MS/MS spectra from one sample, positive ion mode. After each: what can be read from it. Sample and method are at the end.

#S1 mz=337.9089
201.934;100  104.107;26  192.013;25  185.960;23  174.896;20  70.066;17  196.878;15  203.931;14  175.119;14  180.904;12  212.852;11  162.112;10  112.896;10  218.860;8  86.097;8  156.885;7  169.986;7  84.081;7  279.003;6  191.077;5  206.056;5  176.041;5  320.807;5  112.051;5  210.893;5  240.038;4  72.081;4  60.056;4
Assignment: By mass alone: 104.107 C5H14NO+, 86.097 C5H12N+, 84.081 C5H10N+, 70.066 C4H8N+. No confident formula. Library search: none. tR 0.3 min.

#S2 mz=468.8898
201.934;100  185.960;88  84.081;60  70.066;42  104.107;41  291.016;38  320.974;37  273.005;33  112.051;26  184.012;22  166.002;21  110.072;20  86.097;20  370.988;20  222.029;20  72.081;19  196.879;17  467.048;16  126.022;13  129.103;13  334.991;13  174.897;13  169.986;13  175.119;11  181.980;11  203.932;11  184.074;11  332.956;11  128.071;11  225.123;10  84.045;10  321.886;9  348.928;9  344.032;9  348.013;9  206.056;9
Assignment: By mass alone: 129.103 C6H13N2O+, 128.071 C6H10NO2+, 112.051 C4H6N3O+, 104.107 C5H14NO+, 86.097 C5H12N+, 84.081 C5H10N+, 84.045 C4H6NO+, 72.081 C4H10N+, 70.066 C4H8N+. No confident formula. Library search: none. tR 0.4 min.

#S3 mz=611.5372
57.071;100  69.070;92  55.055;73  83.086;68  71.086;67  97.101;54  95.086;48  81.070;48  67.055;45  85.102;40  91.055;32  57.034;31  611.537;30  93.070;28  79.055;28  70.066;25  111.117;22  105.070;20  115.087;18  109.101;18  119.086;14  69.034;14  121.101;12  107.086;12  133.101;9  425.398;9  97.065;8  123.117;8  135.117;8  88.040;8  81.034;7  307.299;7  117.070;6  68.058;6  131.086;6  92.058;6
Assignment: Formula candidates: C36H71N2O5+, score 0.57. If C36H71N2O5+: fragments: 135.117 C10H15+, 133.101 C10H13+, 131.086 C10H11+, 123.117 C9H15+, 121.101 C9H13+, 119.086 C9H11+, 117.070 C9H9+, 115.087 C5H11N2O+, 111.117 C8H15+, 109.101 C8H13+, 107.086 C8H11+, 105.070 C8H9+, 97.101 C7H13+, 97.065 C6H9O+, 95.086 C7H11+, 93.070 C7H9+, 91.055 C7H7+, 88.040 C3H6NO2+, 85.102 C6H13+, 83.086 C6H11+, 81.070 C6H9+, 81.034 C5H5O+, 79.055 C6H7+, 71.086 C5H11+, 70.066 C4H8N+, 69.070 C5H9+, 69.034 C4H5O+, 67.055 C5H7+, 57.071 C4H9+, 57.034 C3H5O+, 55.055 C4H7+. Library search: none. tR 4.0 min.

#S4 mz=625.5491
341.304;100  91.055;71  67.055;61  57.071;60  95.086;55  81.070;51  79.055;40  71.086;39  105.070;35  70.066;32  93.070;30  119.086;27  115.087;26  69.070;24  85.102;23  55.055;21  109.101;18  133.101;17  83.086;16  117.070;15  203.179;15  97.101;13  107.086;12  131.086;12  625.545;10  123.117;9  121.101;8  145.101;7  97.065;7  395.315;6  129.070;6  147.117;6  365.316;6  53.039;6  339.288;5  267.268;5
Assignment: By mass alone: 147.117 C11H15+, 145.101 C11H13+, 133.101 C10H13+, 131.086 C10H11+, 129.070 C10H9+, 123.117 C9H15+, 121.101 C9H13+, 119.086 C9H11+, 117.070 C9H9+, 115.087 C5H11N2O+, 109.101 C8H13+, 107.086 C8H11+, 105.070 C8H9+, 97.101 C7H13+, 97.065 C6H9O+, 95.086 C7H11+, 93.070 C7H9+, 91.055 C7H7+, 85.102 C6H13+, 83.086 C6H11+, 81.070 C6H9+, 79.055 C6H7+, 71.086 C5H11+, 70.066 C4H8N+, 69.070 C5H9+, 67.055 C5H7+, 57.071 C4H9+, 55.055 C4H7+, 53.039 C4H5+. Formula candidates: C37H73N2O5+, score 0.22. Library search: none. tR 4.1 min.

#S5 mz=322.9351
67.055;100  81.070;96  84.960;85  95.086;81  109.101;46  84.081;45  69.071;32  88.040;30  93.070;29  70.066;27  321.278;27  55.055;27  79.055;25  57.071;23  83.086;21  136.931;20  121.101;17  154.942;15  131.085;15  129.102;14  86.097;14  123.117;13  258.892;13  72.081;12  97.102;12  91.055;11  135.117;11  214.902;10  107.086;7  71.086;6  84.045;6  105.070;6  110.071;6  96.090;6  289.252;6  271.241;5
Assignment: By mass alone: 121.101 C9H13+, 110.071 C5H8N3+, 109.101 C8H13+, 107.086 C8H11+, 105.070 C8H9+, 97.102 C7H13+, 95.086 C7H11+, 93.070 C7H9+, 91.055 C7H7+, 88.040 C3H6NO2+, 86.097 C5H12N+, 84.081 C5H10N+, 84.045 C4H6NO+, 83.086 C6H11+, 81.070 C6H9+, 79.055 C6H7+, 72.081 C4H10N+, 71.086 C5H11+, 70.066 C4H8N+, 69.071 C5H9+, 67.055 C5H7+, 57.071 C4H9+, 55.055 C4H7+. Formula candidates: C10H10BrCl2N2O+, score 0.26. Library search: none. tR 6.0 min.

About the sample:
Source: Mus musculus
Instrument: Q Exactive Plus
Study design: Large intestine tissue from mice infected with Trypanosoma cruzi (acute stage) or uninfected was profiled by untargeted metabolomics. Infected mice were treated for 10 days with carnitine, benznidazole or vehicle to see how treatment changes the gut metabolome.
Sample: material: large intestine tissue; time: 10 days of treatment; intestine segment position: B; health: acute Chagas disease (T. cruzi infected); treatment: carnitine
Title: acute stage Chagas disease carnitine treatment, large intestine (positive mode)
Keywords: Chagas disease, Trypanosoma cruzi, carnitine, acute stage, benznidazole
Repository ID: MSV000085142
